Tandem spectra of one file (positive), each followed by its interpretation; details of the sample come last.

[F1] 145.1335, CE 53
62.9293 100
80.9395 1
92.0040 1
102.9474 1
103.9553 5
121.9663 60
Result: Ion formula C7H17N2O+; adduct and structure open. This ion alone may not settle the call. Much of the strong signal is not assigned to this ion. The spectrum may be mixed. RT 1809 s.

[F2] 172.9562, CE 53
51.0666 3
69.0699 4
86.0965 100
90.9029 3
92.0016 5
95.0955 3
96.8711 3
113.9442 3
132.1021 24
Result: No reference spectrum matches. No confident formula. RT 1809 s.

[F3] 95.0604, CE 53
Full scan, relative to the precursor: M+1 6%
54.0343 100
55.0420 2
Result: Ion formula C5H7N2+; adduct and structure open. Estimated probability 1.00. RT 1812 s.
Fragment ions: 54.0343: C3H4N+

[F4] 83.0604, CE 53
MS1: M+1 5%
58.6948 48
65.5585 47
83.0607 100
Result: Ion formula C4H7N2+; adduct and structure open. A better scan would help confirm this. RT 1809 s.

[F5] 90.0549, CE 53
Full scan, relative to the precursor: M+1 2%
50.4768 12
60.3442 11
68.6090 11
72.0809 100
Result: Ion formula C3H8NO2+; adduct and structure open. A better scan would help confirm this. Much of the strong signal is not assigned to this ion. RT 1812 s.

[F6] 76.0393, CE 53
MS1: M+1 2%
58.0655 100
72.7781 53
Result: Tentative composition C2H6NO2+. A better scan would help confirm this. Much of the strong signal is not assigned to this ion. RT 1812 s.

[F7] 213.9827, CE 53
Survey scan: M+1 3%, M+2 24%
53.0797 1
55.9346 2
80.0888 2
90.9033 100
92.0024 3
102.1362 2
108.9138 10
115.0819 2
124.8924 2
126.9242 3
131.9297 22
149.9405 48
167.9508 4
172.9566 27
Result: Reads as inorganic or metal-containing ion. Estimated probability 0.80. RT 1812 s.

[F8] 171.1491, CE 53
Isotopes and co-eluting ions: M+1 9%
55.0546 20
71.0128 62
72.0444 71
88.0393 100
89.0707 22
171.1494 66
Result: Tentative composition C9H19N2O+. RT 1813 s.

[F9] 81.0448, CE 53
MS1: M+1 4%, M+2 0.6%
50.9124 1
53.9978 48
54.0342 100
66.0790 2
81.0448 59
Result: Ion C4H5N2+, likely [M+H]+ of C4H4N2; structure open. Estimated probability 0.71. RT 1809 s.
Ranked candidates for C4H4N2 [M+H]+: Pyrimidine, c1cncnc1 (0.37) | Pyrazine, c1cnccn1 (0.18) | Pyridazine, c1ccnnc1 (0.08) | other (0.37)
Fragment ions: 54.0342: C3H4N+ | 81.0448: precursor

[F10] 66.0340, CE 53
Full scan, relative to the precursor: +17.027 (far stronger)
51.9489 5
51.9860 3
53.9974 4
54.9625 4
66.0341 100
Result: Tentative composition C4H4N+. This ion alone may not settle the call. RT 1806 s.

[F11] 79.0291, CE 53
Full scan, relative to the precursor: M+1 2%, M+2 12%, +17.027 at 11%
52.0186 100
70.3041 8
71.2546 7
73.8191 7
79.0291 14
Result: Ion C4H3N2+, likely [M+H]+ of C4H2N2; structure open. A better scan would help confirm this. Estimated probability 0.78. RT 1812 s.
Fragment ions: 52.0186: C3H2N+ | 79.0291: precursor

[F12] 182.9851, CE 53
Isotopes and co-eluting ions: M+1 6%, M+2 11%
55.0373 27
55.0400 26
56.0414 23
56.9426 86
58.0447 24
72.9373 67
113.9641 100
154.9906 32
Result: Reads as inorganic or metal-containing ion. A better scan would help confirm this. Estimated probability 0.78. RT 1809 s.

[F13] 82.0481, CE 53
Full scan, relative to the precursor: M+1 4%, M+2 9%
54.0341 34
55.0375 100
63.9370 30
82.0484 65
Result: Ion formula C4H5N2+; adduct and structure open. The selected precursor is its M+1 isotope peak. RT 1809 s.

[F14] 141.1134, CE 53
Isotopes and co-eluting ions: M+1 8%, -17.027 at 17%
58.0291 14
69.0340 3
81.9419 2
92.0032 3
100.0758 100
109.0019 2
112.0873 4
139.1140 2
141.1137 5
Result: Tentative composition C6H13N4+. A better scan would help confirm this. RT 1816 s.

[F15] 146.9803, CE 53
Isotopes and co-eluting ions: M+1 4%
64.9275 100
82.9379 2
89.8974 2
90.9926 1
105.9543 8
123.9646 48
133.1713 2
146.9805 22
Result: Reads as inorganic or metal-containing ion. Estimated probability 0.80. RT 1812 s.

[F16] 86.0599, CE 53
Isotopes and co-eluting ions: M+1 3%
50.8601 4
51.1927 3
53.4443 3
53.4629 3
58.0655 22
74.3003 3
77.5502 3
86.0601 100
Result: Ion C4H8NO+, likely [M+H]+ of C4H7NO; structure open. A better scan would help confirm this. Estimated probability 0.80. RT 1815 s.
Ranked candidates for C4H7NO [M+H]+: 2-Pyrrolidinone, OC1=NCCC1 (0.11) | 1-(aziridin-1-yl)ethanone, CC(=O)N1CC1 (0.05) | Methacrylamide, C=C(C)C(N)=O (0.04) | other (0.80)
Fragment ions: 58.0655: C3H8N+ | 86.0601: precursor

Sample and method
Acquired on: Thermo Q Exactive Orbitrap
Run details: run type: pooled QC; chromatography: HILIC; Merck SeQuant ZIC-HILIC (150 x 2.1 mm, 5 µm); material: Duodenum
Data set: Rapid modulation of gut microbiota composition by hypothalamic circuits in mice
